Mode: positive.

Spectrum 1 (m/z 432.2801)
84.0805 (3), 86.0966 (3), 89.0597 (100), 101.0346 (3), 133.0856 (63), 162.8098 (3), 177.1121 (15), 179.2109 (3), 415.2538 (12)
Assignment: Likely Nonaethylene glycol, OCCOCCOCCOCCOCCOCCOCCOCCOCCO (C18H38O10, [M+NH4]+). Retention time: 158 s.
Structure candidates for C18H38O10 [M+NH4]+, most likely first: Nonaethylene glycol, OCCOCCOCCOCCOCCOCCOCCOCCOCCO, p=87%; none of these, p=13%
Fragment ions: 89.0597 C4H9O2+ (piece *CCOCCO); 133.0856 C6H13O3+ (piece *CCOCCOCCO); 177.1121 C8H17O4+ (piece *CCOCCOCCOCCO); 415.2538 C18H39O10+ loss of NH3

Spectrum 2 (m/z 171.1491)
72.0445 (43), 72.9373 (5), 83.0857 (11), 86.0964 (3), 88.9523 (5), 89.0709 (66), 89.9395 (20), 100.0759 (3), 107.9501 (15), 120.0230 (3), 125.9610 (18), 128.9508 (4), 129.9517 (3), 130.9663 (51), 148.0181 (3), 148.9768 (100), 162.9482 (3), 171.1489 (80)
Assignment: Tentative composition C9H19N2O+. Retention time: 158 s.

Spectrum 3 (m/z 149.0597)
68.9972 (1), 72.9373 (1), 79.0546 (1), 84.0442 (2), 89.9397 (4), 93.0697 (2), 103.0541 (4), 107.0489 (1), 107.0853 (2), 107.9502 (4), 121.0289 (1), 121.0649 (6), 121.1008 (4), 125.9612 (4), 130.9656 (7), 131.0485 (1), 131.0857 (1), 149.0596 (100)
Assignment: Tentative composition C9H9O2+. May be an in-source fragment. Retention time: 159 s.

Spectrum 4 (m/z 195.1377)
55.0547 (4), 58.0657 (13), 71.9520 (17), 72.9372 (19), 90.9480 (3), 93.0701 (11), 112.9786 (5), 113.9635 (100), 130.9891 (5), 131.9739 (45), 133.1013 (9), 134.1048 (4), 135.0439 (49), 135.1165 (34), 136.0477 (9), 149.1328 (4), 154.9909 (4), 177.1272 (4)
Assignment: Ion C12H19O2+, likely [M+H]+ of C12H18O2; structure open. Some main peaks are unassigned, so the spectrum may be mixed. Retention time: 162 s.

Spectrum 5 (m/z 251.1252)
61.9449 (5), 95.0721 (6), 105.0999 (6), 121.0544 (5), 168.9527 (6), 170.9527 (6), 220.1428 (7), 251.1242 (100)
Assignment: Tentative composition C12H20NaO4+. Another ion of the same compound would help confirm this. Retention time: 164 s.

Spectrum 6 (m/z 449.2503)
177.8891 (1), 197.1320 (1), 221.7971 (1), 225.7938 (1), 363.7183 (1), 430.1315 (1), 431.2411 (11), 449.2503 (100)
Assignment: Tentative composition C23H38NaO7+. Retention time: 165 s.
Fragment ions: 197.1320 C15H17+; 431.2411 C23H36NaO6+ loss of H2O; 449.2503 precursor

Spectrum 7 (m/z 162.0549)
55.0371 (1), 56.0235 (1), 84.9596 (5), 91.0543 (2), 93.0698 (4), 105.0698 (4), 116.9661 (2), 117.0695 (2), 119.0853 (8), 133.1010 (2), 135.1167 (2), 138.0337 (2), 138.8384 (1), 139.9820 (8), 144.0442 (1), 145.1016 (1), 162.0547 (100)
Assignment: Ion formula C9H8NO2+; adduct and structure open. A better scan would help confirm this. Retention time: 166 s.

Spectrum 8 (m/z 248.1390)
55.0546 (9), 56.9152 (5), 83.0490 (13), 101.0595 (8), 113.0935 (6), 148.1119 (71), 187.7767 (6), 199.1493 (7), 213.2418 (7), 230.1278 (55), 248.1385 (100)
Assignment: Ion C13H18N3O2+, likely [M+H]+ of C13H17N3O2; structure open. A better scan would help confirm this. Retention time: 167 s.
Structure candidates for C13H17N3O2 [M+H]+, most likely first: OC12ONC(c3ccccn3)C1N1CCC2CC1, p=18%; Cc1[nH]nc2[nH]c(=O)cc(C3CCC(O)CC3)c12, p=7%; none of these, p=75%
Fragment ions: 55.0546 C4H7+; 83.0490 C5H7O+; 101.0595 C5H9O2+; 148.1119 C10H14N+; 230.1278 C13H16N3O+ loss of H2O; 248.1385 precursor

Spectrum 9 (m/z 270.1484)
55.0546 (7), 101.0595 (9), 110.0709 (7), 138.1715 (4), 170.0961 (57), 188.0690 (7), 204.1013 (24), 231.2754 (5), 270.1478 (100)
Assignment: Ion C17H20NO2+, likely [M+H]+ of C17H19NO2; structure open. Retention time: 170 s.
Fragment ions: 55.0546 C4H7+; 101.0595 C5H9O2+; 170.0961 C12H12N+; 204.1013 C12H14NO2+ loss of C5H6; 270.1478 precursor

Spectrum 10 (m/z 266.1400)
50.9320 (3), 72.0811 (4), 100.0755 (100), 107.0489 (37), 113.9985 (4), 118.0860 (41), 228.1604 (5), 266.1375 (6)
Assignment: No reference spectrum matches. Formula: undetermined. By mass alone: 118.0860 C5H12NO2+, 107.0489 C7H7O+, 100.0755 C5H10NO+. Retention time: 170 s.

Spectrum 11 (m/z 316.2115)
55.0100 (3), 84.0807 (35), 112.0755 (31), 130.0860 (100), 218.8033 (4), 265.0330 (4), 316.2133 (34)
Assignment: Ion C16H30NO5+, likely [M+H]+ of C16H29NO5; structure open. Retention time: 171 s.
Fragment ions: 84.0807 C5H10N+; 112.0755 C6H10NO+; 130.0860 C6H12NO2+; 316.2133 precursor

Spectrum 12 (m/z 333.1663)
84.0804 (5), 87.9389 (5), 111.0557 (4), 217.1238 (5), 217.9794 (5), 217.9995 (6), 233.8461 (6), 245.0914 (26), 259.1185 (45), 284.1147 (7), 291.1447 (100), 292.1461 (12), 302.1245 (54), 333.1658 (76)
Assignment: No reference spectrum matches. Ranked ion formulas (unconfirmed): C15H29N2O2S2+ (score 0.13, explains 56%). Mass differences fit CH5N to 302.1245. By mass alone: 84.0804 C5H10N+. Retention time: 172 s.

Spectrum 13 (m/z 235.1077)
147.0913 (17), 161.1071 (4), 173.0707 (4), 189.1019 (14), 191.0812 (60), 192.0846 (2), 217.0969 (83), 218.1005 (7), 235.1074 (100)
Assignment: [M+H]+ of C12H14N2O3; best candidate, uncertain: 4-(2-hydroxyethyl)-6,7-dimethyl-1H-quinoxaline-2,3-dione, Cc1cc2[nH]c(=O)c(=O)n(CCO)c2cc1C. Retention time: 172 s.
Structure candidates for C12H14N2O3 [M+H]+, most likely first: 4-(2-hydroxyethyl)-6,7-dimethyl-1H-quinoxaline-2,3-dione, Cc1cc2[nH]c(=O)c(=O)n(CCO)c2cc1C, p=56%; none of these, p=44%
Fragment ions: 147.0913 C9H11N2+ loss of C3H4O3; 161.1071 C10H13N2+ loss of C2H2O3; 173.0707 C10H9N2O+ loss of C2H6O2; 189.1019 C11H13N2O+ loss of CH2O2; 191.0812 C10H11N2O2+ loss of C2H4O; 217.0969 C12H13N2O2+ loss of H2O; 235.1074 precursor

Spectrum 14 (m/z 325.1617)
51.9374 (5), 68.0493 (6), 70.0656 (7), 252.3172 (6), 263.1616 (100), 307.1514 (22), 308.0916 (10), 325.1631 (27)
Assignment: Tentative composition C15H26NaO6+. Retention time: 177 s.
Fragment ions: 263.1616 C14H24NaO3+ loss of CH2O3; 307.1514 C15H24NaO5+ loss of H2O; 325.1631 precursor

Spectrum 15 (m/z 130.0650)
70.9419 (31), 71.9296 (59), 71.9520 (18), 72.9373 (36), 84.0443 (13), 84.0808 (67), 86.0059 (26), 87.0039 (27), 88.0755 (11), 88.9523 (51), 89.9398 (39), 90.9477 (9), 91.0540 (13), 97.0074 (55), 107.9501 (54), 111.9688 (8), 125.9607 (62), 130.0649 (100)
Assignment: Ion formula C9H8N+; adduct and structure open. Another ion of the same compound would help confirm this. Some main peaks are unassigned, so the spectrum may be mixed. Retention time: 178 s.

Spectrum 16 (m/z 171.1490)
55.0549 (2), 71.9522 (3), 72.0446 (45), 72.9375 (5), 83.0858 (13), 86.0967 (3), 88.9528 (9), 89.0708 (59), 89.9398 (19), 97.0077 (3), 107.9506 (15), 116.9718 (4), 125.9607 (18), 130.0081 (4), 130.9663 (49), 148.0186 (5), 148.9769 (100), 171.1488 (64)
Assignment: Tentative composition C9H19N2O+. Some main peaks are unassigned, so the spectrum may be mixed. Retention time: 179 s.

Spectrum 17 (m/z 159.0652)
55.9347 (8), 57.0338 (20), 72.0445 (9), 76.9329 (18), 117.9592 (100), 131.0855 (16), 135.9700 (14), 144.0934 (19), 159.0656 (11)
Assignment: Tentative composition C7H11O4+. A better scan would help confirm this. Retention time: 180 s.

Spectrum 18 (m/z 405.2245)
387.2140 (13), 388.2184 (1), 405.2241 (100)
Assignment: Ion C21H34NaO6+, likely [M+Na]+ of C21H34O6; structure open. Retention time: 182 s.
Fragment ions: 387.2140 C21H32NaO5+ loss of H2O; 405.2241 precursor

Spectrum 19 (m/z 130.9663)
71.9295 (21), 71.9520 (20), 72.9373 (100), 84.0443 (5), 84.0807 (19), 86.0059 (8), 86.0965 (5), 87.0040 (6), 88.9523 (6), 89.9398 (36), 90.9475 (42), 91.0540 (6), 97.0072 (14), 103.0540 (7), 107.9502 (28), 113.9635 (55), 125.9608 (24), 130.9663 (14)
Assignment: Reads as inorganic or metal-containing ion. Retention time: 187 s.

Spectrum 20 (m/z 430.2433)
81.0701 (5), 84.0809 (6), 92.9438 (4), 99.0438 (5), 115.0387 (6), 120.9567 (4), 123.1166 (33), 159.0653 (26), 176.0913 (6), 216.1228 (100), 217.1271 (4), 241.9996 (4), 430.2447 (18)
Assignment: Likely COC(=O)CCC(=O)OCCN1C(C)(C)CC(OC(=O)CCC(=O)OC)CC1(C)C (C21H35NO8, [M+H]+). Class: Carboxylic acids and derivatives. Retention time: 187 s.
Structure candidates for C21H35NO8 [M+H]+, most likely first: COC(=O)CCC(=O)OCCN1C(C)(C)CC(OC(=O)CCC(=O)OC)CC1(C)C, p=77%; none of these, p=23%
Fragment ions: 81.0701 C6H9+; 84.0809 C5H10N+ tetrahydropyridinium (piperidine type); 99.0438 C5H7O2+; 115.0387 C5H7O3+ (piece *C(=O)CCC(=O)OC); 123.1166 C9H15+; 159.0653 C7H11O4+ (piece *CCOC(=O)CCC(=O)OC); 176.0913 C7H14NO4+; 216.1228 C10H18NO4+; 430.2447 precursor

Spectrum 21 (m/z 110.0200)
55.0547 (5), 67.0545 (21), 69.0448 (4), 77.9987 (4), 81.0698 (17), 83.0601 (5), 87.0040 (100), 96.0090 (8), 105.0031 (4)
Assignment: Likely magnesium adduct ion: MgC2H4N3O+. A better scan would help confirm this. Retention time: 187 s.

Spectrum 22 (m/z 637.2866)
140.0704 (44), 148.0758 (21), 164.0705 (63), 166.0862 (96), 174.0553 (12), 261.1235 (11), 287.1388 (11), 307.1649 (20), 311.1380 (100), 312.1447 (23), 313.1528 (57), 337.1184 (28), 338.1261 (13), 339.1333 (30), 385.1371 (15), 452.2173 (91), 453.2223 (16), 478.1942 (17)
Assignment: Tentative composition C33H41N4O9+. A better scan would help confirm this. Retention time: 188 s.
Fragment ions: 140.0704 C7H10NO2+; 148.0758 C9H10NO+; 164.0705 C9H10NO2+; 166.0862 C9H12NO2+; 174.0553 C10H8NO2+; 261.1235 C14H17N2O3+; 287.1388 C16H19N2O3+; 307.1649 C16H23N2O4+; 311.1380 C18H19N2O3+; 312.1447 C15H22NO6+; 337.1184 C19H17N2O4+; 338.1261 C19H18N2O4+•; 339.1333 C19H19N2O4+; 385.1371 C17H23NO9+•; 452.2173 C25H30N3O5+; 478.1942 C23H30N2O9+•

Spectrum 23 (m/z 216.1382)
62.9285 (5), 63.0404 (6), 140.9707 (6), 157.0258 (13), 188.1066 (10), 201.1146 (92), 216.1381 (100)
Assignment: Ion C14H18NO+, likely [M+H]+ of C14H17NO; structure open. Retention time: 189 s.
Fragment ions: 188.1066 C12H14NO+ loss of C2H4; 201.1146 C13H15NO+•; 216.1381 precursor

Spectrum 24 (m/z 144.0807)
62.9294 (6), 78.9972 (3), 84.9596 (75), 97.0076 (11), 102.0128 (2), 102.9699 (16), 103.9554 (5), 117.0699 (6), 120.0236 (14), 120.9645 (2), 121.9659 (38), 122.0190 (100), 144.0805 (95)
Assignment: Ion formula C10H10N+; adduct and structure open. Another ion of the same compound would help confirm this. Some main peaks are unassigned, so the spectrum may be mixed. Retention time: 189 s.

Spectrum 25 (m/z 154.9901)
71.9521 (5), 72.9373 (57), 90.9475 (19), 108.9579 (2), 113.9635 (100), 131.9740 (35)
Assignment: Reads as inorganic or metal-containing ion. Retention time: 191 s.

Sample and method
Species: Rattus
MS platform: Q Exactive
Preparation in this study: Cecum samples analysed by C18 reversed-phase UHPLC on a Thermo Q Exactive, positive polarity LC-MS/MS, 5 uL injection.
Material: cecum
Method: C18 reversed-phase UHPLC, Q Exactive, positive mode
Title: SEED - Rat Cecum
MassIVE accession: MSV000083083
